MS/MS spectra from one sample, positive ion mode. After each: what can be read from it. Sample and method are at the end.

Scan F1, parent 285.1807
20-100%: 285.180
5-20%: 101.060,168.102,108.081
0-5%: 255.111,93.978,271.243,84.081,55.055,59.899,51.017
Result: Ion C14H25N2O4+, likely [M+H]+ of C14H24N2O4; structure open. A better scan would help confirm this. Estimated probability 0.75. Eluted at 2.3 min.
Peaks: 55.055 = C4H7+; 84.081 = C5H10N+; 101.060 = C5H9O2+; 108.081 = C7H10N+; 168.102 = C9H14NO2+; 285.180 = precursor

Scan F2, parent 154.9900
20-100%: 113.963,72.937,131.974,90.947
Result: Reads as inorganic or metal-containing ion. Estimated probability 0.80. Eluted at 2.3 min.

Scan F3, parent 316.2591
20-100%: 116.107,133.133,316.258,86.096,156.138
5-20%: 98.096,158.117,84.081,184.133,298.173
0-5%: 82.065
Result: Tentative formulas, best first: C16H34N3O3+, score 0.82. The first would be C16H33N3O3 as [M+H]+. Under C16H34N3O3+: peaks explained: 184.133 C10H18NO2+, 158.117 C8H16NO2+, 156.138 C9H18NO+, 133.133 C6H17N2O+, 116.107 C6H14NO+, 98.096 C6H12N+, 86.096 C5H12N+, 84.081 C5H10N+, 82.065 C5H8N+. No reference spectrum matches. Eluted at 2.4 min.

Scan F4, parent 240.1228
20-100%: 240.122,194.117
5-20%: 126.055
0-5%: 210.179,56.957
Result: Ion C12H18NO4+, likely [M+H]+ of C12H17NO4; structure open. Class: Carboxylic acids and derivatives. Estimated probability 0.88. Eluted at 2.4 min.
Peaks: 126.055 = C6H8NO2+; 194.117 = C11H16NO2+ loss of CH2O2; 240.122 = precursor
Possible structures for C12H17NO4 [M+H]+ (probability): CCC(C(=O)O)N1C(=O)C2CCCCC2C1=O: 0.35; something else: 0.65

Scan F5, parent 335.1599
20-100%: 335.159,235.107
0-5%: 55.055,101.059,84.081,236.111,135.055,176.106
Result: Ion C17H23N2O5+, likely [M+H]+ of C17H22N2O5; structure open. A better scan would help confirm this. Estimated probability 0.75. Eluted at 2.4 min.
Peaks: 55.055 = C4H7+; 84.081 = C5H10N+; 101.059 = C5H9O2+; 135.055 = C7H7N2O+; 176.106 = C11H14NO+; 235.107 = C12H15N2O3+; 335.159 = precursor

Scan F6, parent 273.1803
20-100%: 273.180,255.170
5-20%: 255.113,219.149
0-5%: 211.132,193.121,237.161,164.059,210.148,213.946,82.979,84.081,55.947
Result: Best ion formula, uncertain: C13H25N2O4+. Estimated probability 0.50. Eluted at 2.4 min.
Peaks: 84.081 = C5H10N+; 210.148 = C12H20NO2+ loss of CH5NO2; 211.132 = C12H19O3+ loss of CH6N2O; 219.149 = C13H19N2O+ loss of 3 H2O; 255.170 = C13H23N2O3+ loss of H2O; 273.180 = precursor

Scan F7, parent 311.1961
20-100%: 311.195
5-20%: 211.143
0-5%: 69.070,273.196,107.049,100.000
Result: Best ion formula, uncertain: C16H27N2O4+. Estimated probability 0.59. Eluted at 2.4 min.
Peaks: 69.070 = C5H9+; 107.049 = C7H7O+; 211.143 = C11H19N2O2+; 311.195 = precursor

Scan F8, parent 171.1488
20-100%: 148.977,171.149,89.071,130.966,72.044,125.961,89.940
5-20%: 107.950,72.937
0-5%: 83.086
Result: Best ion formula, uncertain: C9H19N2O+. Some main peaks are unassigned, so the spectrum may be mixed. Eluted at 2.4 min.

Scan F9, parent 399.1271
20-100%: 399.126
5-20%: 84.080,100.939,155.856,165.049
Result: Best ion formula, uncertain: C17H20N4NaO6+. A better scan would help confirm this. Eluted at 2.5 min.

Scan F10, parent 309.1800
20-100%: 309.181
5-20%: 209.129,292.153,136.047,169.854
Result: Ion C16H25N2O4+, likely [M+H]+ of C16H24N2O4; structure open. Estimated probability 0.88. Eluted at 2.5 min.
Peaks: 209.129 = C11H17N2O2+; 292.153 = C16H22NO4+ loss of NH3; 309.181 = precursor

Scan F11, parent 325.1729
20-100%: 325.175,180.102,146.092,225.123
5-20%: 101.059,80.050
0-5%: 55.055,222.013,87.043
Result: Low-mass fragments fit 146.092 C5H12N3O2+, 101.059 C5H9O2+, 87.043 C4H7O2+, 80.050 C5H6N+, 55.055 C4H7+. No formula scored well. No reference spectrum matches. Eluted at 2.5 min.

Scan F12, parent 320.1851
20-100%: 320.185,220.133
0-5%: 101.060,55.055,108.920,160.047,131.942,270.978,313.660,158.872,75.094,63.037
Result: Ion C18H26NO4+, likely [M+H]+ of C18H25NO4; structure open. A better scan would help confirm this. Estimated probability 0.78. Eluted at 2.5 min.
Peaks: 55.055 = C4H7+; 101.060 = C5H9O2+; 220.133 = C13H18NO2+; 320.185 = precursor

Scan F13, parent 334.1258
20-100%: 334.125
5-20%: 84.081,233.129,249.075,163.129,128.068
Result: Best ion formula, uncertain: C15H21NNaO6+. A better scan would help confirm this. Estimated probability 0.83. Eluted at 2.5 min.
Peaks: 84.081 = C5H10N+; 128.068 = C4H11NNaO2+; 249.075 = C13H13O5+ loss of C2H8NNaO; 334.125 = precursor

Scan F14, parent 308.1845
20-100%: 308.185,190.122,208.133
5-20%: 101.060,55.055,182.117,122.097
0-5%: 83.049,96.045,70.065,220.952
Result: Best ion formula, uncertain: C17H26NO4+. Estimated probability 0.77. Eluted at 2.6 min.
Peaks: 55.055 = C4H7+; 70.065 = C4H8N+; 83.049 = C5H7O+; 96.045 = C5H6NO+; 101.060 = C5H9O2+; 122.097 = C8H12N+; 182.117 = C10H16NO2+; 190.122 = C12H16NO+; 208.133 = C12H18NO2+; 308.185 = precursor

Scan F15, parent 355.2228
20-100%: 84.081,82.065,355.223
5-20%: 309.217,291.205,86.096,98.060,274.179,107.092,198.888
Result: Precursor loses CH2O2 to 309.217. Tentative formulas, best first: C18H31N2O5+, score 0.80; C19H35N2S2+, score 0.16. The first would be C18H30N2O5 as [M+H]+. Under C18H31N2O5+: fragment formulas: 309.217 C17H29N2O3+, 274.179 C17H24NO2+, 98.060 C5H8NO+, 86.096 C5H12N+, 84.081 C5H10N+, 82.065 C5H8N+. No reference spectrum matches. Eluted at 2.6 min.

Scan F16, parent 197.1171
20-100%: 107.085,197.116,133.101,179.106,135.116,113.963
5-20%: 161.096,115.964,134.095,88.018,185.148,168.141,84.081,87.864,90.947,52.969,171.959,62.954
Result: [M+H]+ of C11H16O3; best candidate, uncertain: Loliolide, CC1(C)CC(O)CC2(C)OC(=O)C=C12. A better scan would help confirm this. Estimated probability 0.66. Eluted at 2.6 min.
Peaks: 107.085 = C8H11+ loss of C3H6O3; 133.101 = C10H13+ loss of CH2O2 + H2O; 135.116 = C10H15+ loss of CH2O3; 161.096 = C11H13O+ loss of 2 H2O; 179.106 = C11H15O2+ loss of H2O; 197.116 = precursor
Possible structures for C11H16O3 [M+H]+ (probability): Loliolide, CC1(C)CC(O)CC2(C)OC(=O)C=C12: 0.66; 8-hydroxy-5,5-dimethyl-4-oxatricyclo[5.2.1.02,6]decan-3-one, CC1(C)OC(=O)C2C3CC(O)C(C3)C21: 0.03; something else: 0.31

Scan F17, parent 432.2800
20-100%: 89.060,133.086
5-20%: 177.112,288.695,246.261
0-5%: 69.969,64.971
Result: [M+NH4]+ of C18H38O10, probably Nonaethylene glycol, OCCOCCOCCOCCOCCOCCOCCOCCOCCO. Class: Organooxygen compounds. Estimated probability 0.86. Eluted at 2.6 min.
Peaks: 89.060 = C4H9O2+ (*CCOCCO); 133.086 = C6H13O3+ (*CCOCCOCCO); 177.112 = C8H17O4+ (*CCOCCOCCOCCO)
Possible structures for C18H38O10 [M+NH4]+ (probability): Nonaethylene glycol, OCCOCCOCCOCCOCCOCCOCCOCCOCCO: 0.86; something else: 0.14

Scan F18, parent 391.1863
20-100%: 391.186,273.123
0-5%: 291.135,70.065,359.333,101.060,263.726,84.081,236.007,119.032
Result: Low-mass fragments fit 101.060 C5H9O2+, 84.081 C5H10N+, 70.065 C4H8N+. No formula scored well. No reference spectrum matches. Eluted at 2.6 min.

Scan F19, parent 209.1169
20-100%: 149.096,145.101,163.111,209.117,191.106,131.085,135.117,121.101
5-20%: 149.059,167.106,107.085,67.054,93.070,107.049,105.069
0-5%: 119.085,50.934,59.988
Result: [M+H-H2O]+ of C12H18O4; a weak lead is 12-hydroxyjasmonic acid, O=C(O)CC1CCC(=O)C1CC=CCCO or something close to it. Estimated probability 0.62. Eluted at 2.7 min.
Peaks: 67.054 = C5H7+; 93.070 = C7H9+; 105.069 = C8H9+; 107.049 = C7H7O+; 107.085 = C8H11+; 119.085 = C9H11+ loss of C3H6O3; 121.101 = C9H13+ loss of C3H4O3; 131.085 = C10H11+ loss of C2H6O3; 135.117 = C10H15+ loss of C2H2O3; 145.101 = C11H13+ loss of CH2O2 + H2O; 149.059 = C9H9O2+ loss of C3H8O; 149.096 = C10H13O+ loss of C2H4O2; 163.111 = C11H15O+ loss of CH2O2; 167.106 = C10H15O2+ loss of C2H2O; 191.106 = C12H15O2+ loss of H2O; 209.117 = precursor
Possible structures for C12H18O4 [M+H-H2O]+ (probability): 12-hydroxyjasmonic acid, O=C(O)CC1CCC(=O)C1CC=CCCO: 0.22; 4'-hydroxyjasmonic acid, CC(O)C=CCC1C(=O)CCC1CC(=O)O: 0.06; something else: 0.72

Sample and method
Species: Rattus
Mass spectrometer: Q Exactive
Preparation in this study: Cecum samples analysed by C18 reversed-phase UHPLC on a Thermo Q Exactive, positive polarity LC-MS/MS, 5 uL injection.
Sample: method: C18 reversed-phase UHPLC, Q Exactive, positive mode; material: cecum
Data set: SEED - Rat Cecum
Keywords: SEED, CMI, rat, cecum
MassIVE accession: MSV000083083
